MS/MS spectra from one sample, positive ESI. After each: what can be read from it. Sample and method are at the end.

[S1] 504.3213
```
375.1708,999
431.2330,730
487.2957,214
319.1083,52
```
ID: Best ion formula, uncertain: C29H47NO4P+. RT 5.9 min.
Chance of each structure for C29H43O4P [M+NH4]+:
  CC(C)(C)c1cc2c(c(C(C)(C)C)c1)OP(=O)(O)Oc1c(cc(C(C)(C)C)cc1C(C)(C)C)C2 0.47
  something else 0.53
Assigned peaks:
  319.1083 C17H20O4P+
  375.1708 C21H28O4P+
  431.2330 C25H36O4P+
  487.2957 C29H44O4P+

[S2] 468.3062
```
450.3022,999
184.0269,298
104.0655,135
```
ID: Ion formula C22H47NO7P+; adduct and structure open. A better scan would help confirm this. RT 6.1 min.

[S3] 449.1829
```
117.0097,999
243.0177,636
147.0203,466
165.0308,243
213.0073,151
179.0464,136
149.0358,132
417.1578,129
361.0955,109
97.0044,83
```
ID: Best ion formula, uncertain: C20H35O7P2+. RT 6.2 min.
Assigned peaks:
  97.0044 CH6O3P+
  147.0203 C5H8O3P+
  149.0358 C5H10O3P+
  165.0308 C5H10O4P+
  179.0464 C6H12O4P+
  213.0073 C5H11O5P2+
  243.0177 C6H13O6P2+
  361.0955 C15H23O6P2+
  417.1578 C19H31O6P2+

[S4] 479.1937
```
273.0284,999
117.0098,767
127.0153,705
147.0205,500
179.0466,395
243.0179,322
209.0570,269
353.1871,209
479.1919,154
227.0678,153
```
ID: Ion C21H37O8P2+, likely [M+H]+ of C21H36O8P2; structure open. RT 6.4 min.
Chance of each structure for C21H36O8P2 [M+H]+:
  COP(=O)(OC)OCC1(CO)COP(Oc2ccc(C(C)(C)C)cc2C(C)(C)C)OC1 (in silico) 0.13
  something else 0.87
Assigned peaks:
  127.0153 C2H8O4P+
  147.0205 C5H8O3P+
  179.0466 C6H12O4P+
  209.0570 C7H14O5P+
  243.0179 C6H13O6P2+
  273.0284 C7H15O7P2+
  353.1871 C19H30O4P+
  479.1919 C21H37O8P2+ (precursor)

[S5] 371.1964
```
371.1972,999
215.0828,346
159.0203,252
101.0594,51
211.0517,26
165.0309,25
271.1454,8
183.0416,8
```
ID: Reads as metal adduct ion. RT 6.5 min.

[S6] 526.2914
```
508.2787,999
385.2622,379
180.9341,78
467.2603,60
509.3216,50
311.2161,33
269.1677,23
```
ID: Best ion formula, uncertain: C30H36N7O2+. A better scan would help confirm this. RT 6.7 min.

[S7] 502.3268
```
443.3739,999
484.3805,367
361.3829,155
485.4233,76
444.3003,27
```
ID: Best ion formula, uncertain: C26H49NO6P+. A better scan would help confirm this. RT 6.7 min.

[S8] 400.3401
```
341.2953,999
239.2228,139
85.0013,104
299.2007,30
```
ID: Best ion formula, uncertain: C23H46NO4+. RT 7.1 min.

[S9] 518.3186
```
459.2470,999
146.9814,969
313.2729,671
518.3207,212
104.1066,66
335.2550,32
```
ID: Tentatively the lipid LPC 16:0 (C24H50NO7P, [M+Na]+). RT 7.2 min.
Assigned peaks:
  104.1066 C5H14NO+
  146.9814 C2H5NaO4P+
  313.2729 C19H37O3+
  459.2470 C21H41NaO7P+
  518.3207 C24H50NNaO7P+ (precursor)

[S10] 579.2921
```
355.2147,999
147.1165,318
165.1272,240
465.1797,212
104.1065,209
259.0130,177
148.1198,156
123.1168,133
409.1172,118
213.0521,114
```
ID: Small ions: 165.1272 C11H17O+, 147.1165 C11H15+, 123.1168 C9H15+, 104.1065 C5H14NO+. Commonly read as 104.1065 (choline), though other structures fit. No confident formula. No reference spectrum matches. RT 7.3 min.

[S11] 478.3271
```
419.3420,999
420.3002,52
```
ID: Ion formula C24H49NO6P+; adduct and structure open. A better scan would help confirm this. RT 7.4 min.

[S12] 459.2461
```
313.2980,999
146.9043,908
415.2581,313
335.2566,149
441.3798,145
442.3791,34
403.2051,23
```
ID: Best ion formula, uncertain: C21H41NaO7P+. A better scan would help confirm this. RT 7.4 min.

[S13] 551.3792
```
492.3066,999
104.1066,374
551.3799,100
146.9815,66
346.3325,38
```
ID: Precursor loses C3H9N to 492.3066. Small ions: 104.1066 C5H14NO+. Commonly read as 104.1066 (choline), though other structures fit. No confident formula. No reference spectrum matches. RT 7.6 min.

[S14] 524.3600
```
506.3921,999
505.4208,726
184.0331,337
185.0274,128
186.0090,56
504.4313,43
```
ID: Best ion formula, uncertain: C26H53NO7P+. The selected precursor is its M+2 isotope peak. RT 7.6 min.

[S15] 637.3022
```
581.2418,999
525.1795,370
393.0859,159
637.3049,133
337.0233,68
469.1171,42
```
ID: Best ion formula, uncertain: C33H51O8P2+. This ion alone may not settle the call. RT 7.8 min.
Assigned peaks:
  337.0233 C11H15O8P2+
  393.0859 C15H23O8P2+
  469.1171 C21H27O8P2+
  525.1795 C25H35O8P2+
  581.2418 C29H43O8P2+
  637.3049 C33H51O8P2+ (precursor)

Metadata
Organism: Homo sapiens
Mass spectrometer: LTQ Velos ETD
Study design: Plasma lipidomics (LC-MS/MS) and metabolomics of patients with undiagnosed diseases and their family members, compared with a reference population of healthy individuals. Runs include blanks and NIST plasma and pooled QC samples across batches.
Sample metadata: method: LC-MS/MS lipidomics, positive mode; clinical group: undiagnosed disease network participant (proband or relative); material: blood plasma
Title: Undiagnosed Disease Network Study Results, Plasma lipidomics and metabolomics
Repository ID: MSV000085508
